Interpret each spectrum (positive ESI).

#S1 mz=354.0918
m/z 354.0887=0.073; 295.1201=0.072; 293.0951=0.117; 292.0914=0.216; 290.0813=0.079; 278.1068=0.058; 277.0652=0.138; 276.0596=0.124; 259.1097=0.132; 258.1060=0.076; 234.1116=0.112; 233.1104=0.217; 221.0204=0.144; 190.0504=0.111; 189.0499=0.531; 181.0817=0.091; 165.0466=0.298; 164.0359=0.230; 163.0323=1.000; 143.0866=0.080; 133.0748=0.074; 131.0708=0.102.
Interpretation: Ion formula probably C18H16N3O3S+. Confidence 0.77. Observed at 264 s.
Annotated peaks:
  354.0887: C18H16N3O3S+ (precursor)
  292.0914: C17H14N3S+ (CH2O3 lost)
  290.0813: C18H12NO3+ (H4N2S lost)
  277.0652: C13H13N2O3S+ (C5H3N lost)
  276.0596: C16H10N3S+ (C2H6O3 lost)
  259.1097: C17H13N3+•
  163.0323: C8H7N2S+
  133.0748: C8H9N2+

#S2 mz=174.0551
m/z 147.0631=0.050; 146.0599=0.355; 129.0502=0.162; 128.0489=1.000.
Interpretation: [M+H]+ of C10H7NO2; best candidate, uncertain: 2-quinolinecarboxylic acid, O=C(O)c1ccc2ccccc2n1. Confidence 0.64. Observed at 89 s.
Structure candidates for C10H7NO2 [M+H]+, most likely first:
  2-quinolinecarboxylic acid, O=C(O)c1ccc2ccccc2n1, p=64%
  other, p=36%
Annotated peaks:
  146.0599: C9H8NO+ (CO lost)
  128.0489: C9H6N+ (CH2O2 lost)

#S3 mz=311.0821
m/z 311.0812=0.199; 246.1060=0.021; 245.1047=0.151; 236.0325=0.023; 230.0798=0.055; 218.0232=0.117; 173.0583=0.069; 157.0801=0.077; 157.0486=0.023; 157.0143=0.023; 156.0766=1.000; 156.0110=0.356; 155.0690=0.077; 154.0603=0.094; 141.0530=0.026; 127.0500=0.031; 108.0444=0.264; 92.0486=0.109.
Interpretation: [M+H]+ of C12H14N4O4S, probably Sulfadimethoxine, COc1cc(NS(=O)(=O)c2ccc(N)cc2)nc(OC)n1. Class: Benzene and substituted derivatives. Confidence 0.79. Observed at 233 s.
Structure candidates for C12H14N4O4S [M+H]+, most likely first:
  Sulfadimethoxine, COc1cc(NS(=O)(=O)c2ccc(N)cc2)nc(OC)n1, p=79%
  sulphamoprine, COc1cc(OC)nc(NS(=O)(=O)c2ccc(N)cc2)n1, p=9%
  Sulfadoxine, COc1ncnc(NS(=O)(=O)c2ccc(N)cc2)c1OC, p=5%
  other, p=7%
Annotated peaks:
  311.0812: C12H15N4O4S+ (precursor)
  218.0232: C6H8N3O4S+ (C6H7N lost)
  156.0766: C6H10N3O2+
  156.0110: C6H6NO2S+
  154.0603: C6H8N3O2+
  108.0444: C6H6NO+
  92.0486: C6H6N+

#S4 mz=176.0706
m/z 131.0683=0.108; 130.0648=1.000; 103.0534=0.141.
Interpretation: [M+H]+ of C10H9NO2, probably Indole-3-acetic acid, O=C(O)Cc1c[nH]c2ccccc12. Class: Indoles and derivatives. Confidence 0.71. Observed at 209 s.
Structure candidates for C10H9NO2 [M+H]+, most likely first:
  Indole-3-acetic acid, O=C(O)Cc1c[nH]c2ccccc12, p=71%
  other, p=29%
Annotated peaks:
  130.0648: C9H8N+ indolylmethyl (quinolinium)
  103.0534: C8H7+ (C2H3NO2 lost)

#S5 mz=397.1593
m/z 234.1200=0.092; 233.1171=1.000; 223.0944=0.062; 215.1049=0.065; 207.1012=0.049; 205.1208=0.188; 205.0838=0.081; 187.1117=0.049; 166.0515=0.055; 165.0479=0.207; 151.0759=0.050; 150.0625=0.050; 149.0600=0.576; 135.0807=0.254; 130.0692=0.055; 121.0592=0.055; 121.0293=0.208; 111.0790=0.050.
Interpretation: Ion formula probably C22H25N2O3S+. Confidence 0.56. Observed at 312 s.
Annotated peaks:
  233.1171: C14H17O3+
  207.1012: C12H15O3+
  205.1208: C13H17O2+
  187.1117: C13H15O+
  165.0479: C8H9N2S+
  151.0759: C9H11O2+
  149.0600: C9H9O2+
  135.0807: C9H11O+
  130.0692: C6H12NS+
  121.0293: C7H5O2+

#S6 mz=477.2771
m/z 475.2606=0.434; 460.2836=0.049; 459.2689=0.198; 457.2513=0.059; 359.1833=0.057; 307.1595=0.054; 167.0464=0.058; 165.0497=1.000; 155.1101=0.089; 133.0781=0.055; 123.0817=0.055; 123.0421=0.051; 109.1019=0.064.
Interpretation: Ion formula probably C29H37N2O4+. This scan alone may not settle the call. Much of the strong signal is not assigned to this ion. Observed at 321 s.

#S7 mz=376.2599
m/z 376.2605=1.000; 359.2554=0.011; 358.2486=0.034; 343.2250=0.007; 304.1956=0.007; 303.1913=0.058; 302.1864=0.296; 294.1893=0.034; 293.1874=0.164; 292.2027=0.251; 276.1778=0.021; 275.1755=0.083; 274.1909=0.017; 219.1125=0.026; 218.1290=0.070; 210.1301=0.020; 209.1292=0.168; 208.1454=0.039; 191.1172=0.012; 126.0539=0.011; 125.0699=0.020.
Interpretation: [M+H]+ of C21H33N3O3, probably CC(C)(C)C(=O)Nc1cc(NC(=O)C(C)(C)C)cc(NC(=O)C(C)(C)C)c1. Class: Benzene and substituted derivatives. Confidence 0.71. Observed at 332 s.
Structure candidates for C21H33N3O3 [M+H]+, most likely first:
  CC(C)(C)C(=O)Nc1cc(NC(=O)C(C)(C)C)cc(NC(=O)C(C)(C)C)c1, p=71%
  other, p=29%
Annotated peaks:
  376.2605: C21H34N3O3+ (precursor)
  358.2486: C21H32N3O2+ (H2O lost)
  302.1864: C17H24N3O2+ (C4H10O lost)
  293.1874: C16H25N2O3+ (C5H9N lost)
  292.2027: C16H26N3O2+ (C5H8O lost)
  275.1755: C16H23N2O2+
  274.1909: C16H24N3O+
  219.1125: C12H15N2O2+
  218.1290: C12H16N3O+
  209.1292: C11H17N2O2+
  125.0699: C6H9N2O+

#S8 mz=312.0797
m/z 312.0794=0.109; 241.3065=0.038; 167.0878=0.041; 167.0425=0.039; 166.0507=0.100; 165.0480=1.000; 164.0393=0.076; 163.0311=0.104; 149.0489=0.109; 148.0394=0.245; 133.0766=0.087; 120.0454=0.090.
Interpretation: Ion formula probably C16H14N3O2S+. Confidence 0.66. Observed at 186 s.
Annotated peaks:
  312.0794: C16H14N3O2S+ (precursor)
  165.0480: C8H9N2S+
  148.0394: C8H6NO2+
  133.0766: C8H9N2+

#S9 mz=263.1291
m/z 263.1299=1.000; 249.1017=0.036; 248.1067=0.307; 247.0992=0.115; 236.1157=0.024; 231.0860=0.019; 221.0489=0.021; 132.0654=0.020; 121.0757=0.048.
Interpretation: Tentative formulas, best first: C16H15N4+ (score 0.81, explains 59%). Top candidate: [M+H]+ of C16H14N4. Under C16H15N4+: main product ions: 247.0992 C15H11N4+, 121.0757 C7H9N2+. Observed at 310 s.

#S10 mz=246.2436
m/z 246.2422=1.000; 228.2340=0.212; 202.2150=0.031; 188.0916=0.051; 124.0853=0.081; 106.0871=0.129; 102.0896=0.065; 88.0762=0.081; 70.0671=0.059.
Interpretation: The ion is C14H32NO2+. This scan alone may not settle the call. Observed at 276 s.

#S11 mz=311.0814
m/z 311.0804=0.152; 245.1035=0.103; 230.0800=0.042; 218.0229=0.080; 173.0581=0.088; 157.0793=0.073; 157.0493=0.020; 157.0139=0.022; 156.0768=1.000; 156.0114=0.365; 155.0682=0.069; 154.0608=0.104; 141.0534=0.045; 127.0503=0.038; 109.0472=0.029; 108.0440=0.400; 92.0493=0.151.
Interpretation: [M+H]+ of C12H14N4O4S, probably Sulfadimethoxine, COc1cc(NS(=O)(=O)c2ccc(N)cc2)nc(OC)n1. Class: Benzene and substituted derivatives. Confidence 0.79. Observed at 235 s.
Structure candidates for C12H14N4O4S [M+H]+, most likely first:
  Sulfadimethoxine, COc1cc(NS(=O)(=O)c2ccc(N)cc2)nc(OC)n1, p=79%
  sulphamoprine, COc1cc(OC)nc(NS(=O)(=O)c2ccc(N)cc2)n1, p=9%
  Sulfadoxine, COc1ncnc(NS(=O)(=O)c2ccc(N)cc2)c1OC, p=5%
  other, p=7%
Annotated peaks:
  311.0804: C12H15N4O4S+ (precursor)
  245.1035: C12H13N4O2+ (H2O2S lost)
  218.0229: C6H8N3O4S+ (C6H7N lost)
  156.0768: C6H10N3O2+
  156.0114: C6H6NO2S+
  154.0608: C6H8N3O2+
  108.0440: C6H6NO+
  92.0493: C6H6N+

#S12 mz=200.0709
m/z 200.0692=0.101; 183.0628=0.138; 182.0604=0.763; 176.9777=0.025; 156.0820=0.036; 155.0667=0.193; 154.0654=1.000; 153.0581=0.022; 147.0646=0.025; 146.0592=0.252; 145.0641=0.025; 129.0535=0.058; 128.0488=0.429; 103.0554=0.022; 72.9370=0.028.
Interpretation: [M+H]+ of C12H9NO2, probably 3-quinolin-2-ylprop-2-enoic acid, O=C(O)C=Cc1ccc2ccccc2n1. Confidence 0.74. Observed at 212 s.
Structure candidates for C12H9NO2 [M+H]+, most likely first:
  3-quinolin-2-ylprop-2-enoic acid, O=C(O)C=Cc1ccc2ccccc2n1, p=74%
  other, p=26%
Annotated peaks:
  200.0692: C12H10NO2+ (precursor)
  182.0604: C12H8NO+ (H2O lost)
  154.0654: C11H8N+ (CH2O2 lost)
  146.0592: C9H8NO+ (C3H2O lost)
  128.0488: C9H6N+ (C3H4O2 lost)

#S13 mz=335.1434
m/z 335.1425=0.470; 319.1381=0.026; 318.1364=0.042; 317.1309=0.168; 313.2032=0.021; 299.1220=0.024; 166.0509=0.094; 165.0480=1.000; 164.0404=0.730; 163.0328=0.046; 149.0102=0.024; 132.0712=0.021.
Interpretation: Tentative formulas, best first: C17H23N2O3S+ (score 0.51, explains 73%). Top candidate: [M+H]+ of C17H22N2O3S. Under C17H23N2O3S+: fragment formulas: 317.1309 C17H21N2O2S+, 165.0480 C8H9N2S+, 163.0328 C8H7N2S+. Neutral losses: H2O to 317.1309. Observed at 247 s.

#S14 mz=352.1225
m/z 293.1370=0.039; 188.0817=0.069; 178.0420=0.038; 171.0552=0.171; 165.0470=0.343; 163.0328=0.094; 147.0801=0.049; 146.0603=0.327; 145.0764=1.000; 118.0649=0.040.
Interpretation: Tentative formulas, best first: C17H20ClFN3O2+ (score 0.09, explains 95%). Observed at 224 s.

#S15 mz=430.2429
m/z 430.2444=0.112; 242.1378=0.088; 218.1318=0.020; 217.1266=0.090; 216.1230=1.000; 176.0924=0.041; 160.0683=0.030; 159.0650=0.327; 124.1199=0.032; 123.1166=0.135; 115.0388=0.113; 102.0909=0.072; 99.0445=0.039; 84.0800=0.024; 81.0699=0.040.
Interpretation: [M+H]+ of C21H35NO8, probably COC(=O)CCC(=O)OCCN1C(C)(C)CC(OC(=O)CCC(=O)OC)CC1(C)C. Class: Carboxylic acids and derivatives. Confidence 0.78. Observed at 207 s.
Structure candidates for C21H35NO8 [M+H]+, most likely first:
  COC(=O)CCC(=O)OCCN1C(C)(C)CC(OC(=O)CCC(=O)OC)CC1(C)C, p=78%
  other, p=22%
Annotated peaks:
  430.2444: C21H36NO8+ (precursor)
  242.1378: C12H20NO4+
  216.1230: C10H18NO4+
  176.0924: C7H14NO4+
  159.0650: C7H11O4+
  123.1166: C9H15+
  115.0388: C5H7O3+
  102.0909: C5H12NO+

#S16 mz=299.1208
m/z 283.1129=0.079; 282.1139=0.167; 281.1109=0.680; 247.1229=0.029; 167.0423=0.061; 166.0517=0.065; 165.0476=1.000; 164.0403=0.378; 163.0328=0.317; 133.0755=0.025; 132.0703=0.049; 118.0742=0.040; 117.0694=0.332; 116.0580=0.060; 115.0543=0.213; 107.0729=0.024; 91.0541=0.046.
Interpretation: [M+H]+ of C17H18N2OS; best candidate, uncertain: Cc1ccc2nc(SCC(C)(O)c3ccccc3)[nH]c2c1. Class: Benzimidazoles. Confidence 0.64. Observed at 236 s.
Structure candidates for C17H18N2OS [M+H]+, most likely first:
  Cc1ccc2nc(SCC(C)(O)c3ccccc3)[nH]c2c1, p=64%
  other, p=36%
Annotated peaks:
  281.1109: C17H17N2S+ (H2O lost)
  165.0476: C8H9N2S+
  164.0403: C8H8N2S+•
  163.0328: C8H7N2S+
  117.0694: C9H9+
  115.0543: C9H7+
  91.0541: C7H7+

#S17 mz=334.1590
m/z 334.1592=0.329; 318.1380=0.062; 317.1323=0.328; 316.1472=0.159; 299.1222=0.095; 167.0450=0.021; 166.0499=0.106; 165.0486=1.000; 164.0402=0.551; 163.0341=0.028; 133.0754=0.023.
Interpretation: Tentative formulas, best first: C17H24N3O2S+ (score 0.80, explains 80%). Top candidate: [M+H]+ of C17H23N3O2S. Under C17H24N3O2S+: fragments: 317.1323 C17H21N2O2S+, 316.1472 C17H22N3OS+, 299.1222 C17H19N2OS+, 165.0486 C8H9N2S+. Neutral losses: NH3 to 317.1323, H2O to 316.1472. Observed at 222 s.

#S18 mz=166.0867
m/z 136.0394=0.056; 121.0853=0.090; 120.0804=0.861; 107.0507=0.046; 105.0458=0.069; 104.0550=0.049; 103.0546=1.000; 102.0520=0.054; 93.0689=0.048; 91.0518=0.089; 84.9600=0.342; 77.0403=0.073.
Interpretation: [M+H]+ of C9H11NO2, probably Phenylalanine, NC(Cc1ccccc1)C(=O)O. Confidence 0.90. Observed at 30 s.
Structure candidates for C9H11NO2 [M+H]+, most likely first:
  Phenylalanine, NC(Cc1ccccc1)C(=O)O, p=90%
  other, p=10%
Annotated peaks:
  136.0394: C7H6NO2+ (C2H6 lost)
  120.0804: C8H10N+ phenylalanine immonium
  103.0546: C8H7+ (CH5NO2 lost)
  93.0689: C7H9+ (C2H3NO2 lost)

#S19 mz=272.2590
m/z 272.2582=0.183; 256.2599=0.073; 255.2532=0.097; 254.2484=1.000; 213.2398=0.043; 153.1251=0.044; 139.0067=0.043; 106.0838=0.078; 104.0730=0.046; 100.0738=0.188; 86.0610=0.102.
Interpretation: C16H34NO2+; most likely C16H33NO2 as [M+H]+. No structure assigned. This scan alone may not settle the call. Confidence 0.83. Observed at 325 s.
Structure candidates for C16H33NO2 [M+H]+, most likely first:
  2-(Dodecyldimethylammonio)acetate, CCCCCCCCCCCC[N+](C)(C)CC(=O)[O-], p=40%
  4-dodecyl-4-oxidomorpholin-4-ium, CCCCCCCCCCCC[N+]1([O-])CCOCC1, p=5%
  other, p=55%
Annotated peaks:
  272.2582: C16H34NO2+ (precursor)
  254.2484: C16H32NO+ (H2O lost)
  86.0610: C4H8NO+

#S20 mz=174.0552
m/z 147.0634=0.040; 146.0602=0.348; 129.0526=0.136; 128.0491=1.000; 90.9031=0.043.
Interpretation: [M+H]+ of C10H7NO2; best candidate, uncertain: 2-quinolinecarboxylic acid, O=C(O)c1ccc2ccccc2n1. Confidence 0.64. Observed at 84 s.
Structure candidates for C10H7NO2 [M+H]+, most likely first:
  2-quinolinecarboxylic acid, O=C(O)c1ccc2ccccc2n1, p=64%
  other, p=36%
Annotated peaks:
  146.0602: C9H8NO+ (CO lost)
  128.0491: C9H6N+ (CH2O2 lost)

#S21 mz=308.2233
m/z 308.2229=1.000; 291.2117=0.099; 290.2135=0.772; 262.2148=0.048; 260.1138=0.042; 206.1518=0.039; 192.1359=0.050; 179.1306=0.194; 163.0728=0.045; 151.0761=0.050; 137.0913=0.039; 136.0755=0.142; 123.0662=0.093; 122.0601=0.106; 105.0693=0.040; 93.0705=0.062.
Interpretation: The ion is C18H30NO3+. This scan alone may not settle the call. Observed at 258 s.

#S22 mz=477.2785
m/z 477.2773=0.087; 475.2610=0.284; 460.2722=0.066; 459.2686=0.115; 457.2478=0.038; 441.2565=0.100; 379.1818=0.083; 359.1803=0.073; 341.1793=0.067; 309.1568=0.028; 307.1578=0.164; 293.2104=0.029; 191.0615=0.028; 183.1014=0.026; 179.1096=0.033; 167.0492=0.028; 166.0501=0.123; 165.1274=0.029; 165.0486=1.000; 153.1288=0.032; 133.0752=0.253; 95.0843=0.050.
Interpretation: Tentative formulas, best first: C26H41N2O4S+ (score 0.65, explains 88%). Top candidate: [M+H]+ of C26H40N2O4S. Under C26H41N2O4S+: peaks explained: 459.2686 C26H39N2O3S+, 441.2565 C26H37N2O2S+, 379.1818 C23H27N2OS+, 341.1793 C18H29O4S+, 165.0486 C8H9N2S+, 133.0752 C8H9N2+. Neutral losses: H2O to 459.2686, 2 H2O to 441.2565. Observed at 324 s.

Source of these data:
Sample origin: Ceratotherium simum simum
Instrument: maXis
Preparation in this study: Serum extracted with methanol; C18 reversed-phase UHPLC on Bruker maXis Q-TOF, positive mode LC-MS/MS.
Material: serum
Treatment: digested
Extract: methanol
Data set: SD Zoo - Rhino serum - 2020
Keywords: Rhino, serum metabolome
